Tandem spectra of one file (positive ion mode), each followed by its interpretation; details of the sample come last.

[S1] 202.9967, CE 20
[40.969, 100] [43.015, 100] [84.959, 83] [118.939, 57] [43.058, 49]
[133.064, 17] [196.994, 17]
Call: Likely inorganic or metal-containing ion. RT 1397 s.

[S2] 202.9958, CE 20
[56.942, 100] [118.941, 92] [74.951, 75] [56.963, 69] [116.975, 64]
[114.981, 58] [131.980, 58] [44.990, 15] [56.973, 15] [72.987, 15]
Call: Likely inorganic or metal-containing ion. RT 1397 s.

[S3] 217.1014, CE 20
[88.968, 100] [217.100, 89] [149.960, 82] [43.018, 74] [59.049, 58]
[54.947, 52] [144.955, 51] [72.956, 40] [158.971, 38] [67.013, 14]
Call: Likely inorganic or metal-containing ion. This scan alone may not settle the call. RT 1397 s.

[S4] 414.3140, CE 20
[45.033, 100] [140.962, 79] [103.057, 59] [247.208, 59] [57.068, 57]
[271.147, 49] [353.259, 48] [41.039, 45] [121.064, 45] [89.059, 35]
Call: Tentative composition C23H44NO5+. Another ion of the same compound would help confirm this. Much of the strong signal is not assigned to this ion. RT 1398 s.

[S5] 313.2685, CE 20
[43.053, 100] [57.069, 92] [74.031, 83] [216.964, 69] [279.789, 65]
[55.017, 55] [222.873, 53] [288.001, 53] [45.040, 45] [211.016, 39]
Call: Tentative composition C19H37O3+. This scan alone may not settle the call. Much of the strong signal is not assigned to this ion. RT 1398 s.

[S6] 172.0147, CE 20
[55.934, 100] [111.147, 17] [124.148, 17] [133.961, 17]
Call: Likely inorganic or metal-containing ion. RT 1398 s.

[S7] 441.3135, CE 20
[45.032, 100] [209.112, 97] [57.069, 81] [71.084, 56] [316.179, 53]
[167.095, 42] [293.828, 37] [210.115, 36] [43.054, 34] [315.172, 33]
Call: Tentative composition C25H45O6+. This scan alone may not settle the call. Much of the strong signal is not assigned to this ion. RT 1398 s.

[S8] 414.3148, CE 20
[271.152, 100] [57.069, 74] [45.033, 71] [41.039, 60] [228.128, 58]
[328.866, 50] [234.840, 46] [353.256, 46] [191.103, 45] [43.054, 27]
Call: Tentative composition C23H44NO5+. Another ion of the same compound would help confirm this. RT 1399 s.
Peaks:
41.039: C3H5+
43.054: C3H7+
45.033: C2H5O+
57.069: C4H9+
271.152: C14H23O5+

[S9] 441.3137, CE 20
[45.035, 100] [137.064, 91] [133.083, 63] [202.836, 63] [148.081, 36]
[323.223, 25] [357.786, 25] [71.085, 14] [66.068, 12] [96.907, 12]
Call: Tentative composition C25H45O6+. This scan alone may not settle the call. Much of the strong signal is not assigned to this ion. RT 1399 s.

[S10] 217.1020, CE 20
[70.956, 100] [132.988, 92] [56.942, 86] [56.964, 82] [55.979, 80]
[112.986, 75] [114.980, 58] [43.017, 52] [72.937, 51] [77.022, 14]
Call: Likely inorganic or metal-containing ion. This scan alone may not settle the call. RT 1399 s.

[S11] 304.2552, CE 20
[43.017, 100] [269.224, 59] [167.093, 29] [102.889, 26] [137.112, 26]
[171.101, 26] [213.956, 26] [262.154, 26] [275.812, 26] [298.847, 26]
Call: Tentative composition C18H35NNaO+. Another ion of the same compound would help confirm this. RT 1399 s.

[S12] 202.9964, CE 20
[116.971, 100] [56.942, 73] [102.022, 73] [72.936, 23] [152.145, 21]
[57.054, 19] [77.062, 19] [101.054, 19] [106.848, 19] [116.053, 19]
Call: Probably not a sample metabolite as such: iron adduct ion, FeC6H11O4+. This scan alone may not settle the call. RT 1399 s.

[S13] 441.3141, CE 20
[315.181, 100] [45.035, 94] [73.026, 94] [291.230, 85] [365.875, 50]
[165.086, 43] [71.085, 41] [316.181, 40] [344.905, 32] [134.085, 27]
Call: Low-mass fragments fit 71.085 C5H11+, 45.035 C2H5O+. No confident formula. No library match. RT 1400 s.

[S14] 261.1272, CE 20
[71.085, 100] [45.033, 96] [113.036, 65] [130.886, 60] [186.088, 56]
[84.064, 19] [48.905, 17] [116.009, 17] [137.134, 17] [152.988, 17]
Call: Low-mass fragments fit 71.085 C5H11+, 45.033 C2H5O+. No confident formula. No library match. RT 1400 s.

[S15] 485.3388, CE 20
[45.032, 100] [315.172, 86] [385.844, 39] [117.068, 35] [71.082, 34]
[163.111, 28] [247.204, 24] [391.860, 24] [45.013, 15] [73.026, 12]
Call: Low-mass fragments fit 73.026 C3H5O2+, 45.032 C2H5O+. No confident formula. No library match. RT 1400 s.

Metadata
Source: Homo sapiens
Instrument: Bruker TIMS tof MS
Extract: untreated raw urine
Material: urine
Sample: factor: Metabolite peak Area; chromatography: Reversed phase; Bruker Intensity Solo 1.8 C18-2 (2.1 × 100 mm 1.8 μm 90 Å)
Study: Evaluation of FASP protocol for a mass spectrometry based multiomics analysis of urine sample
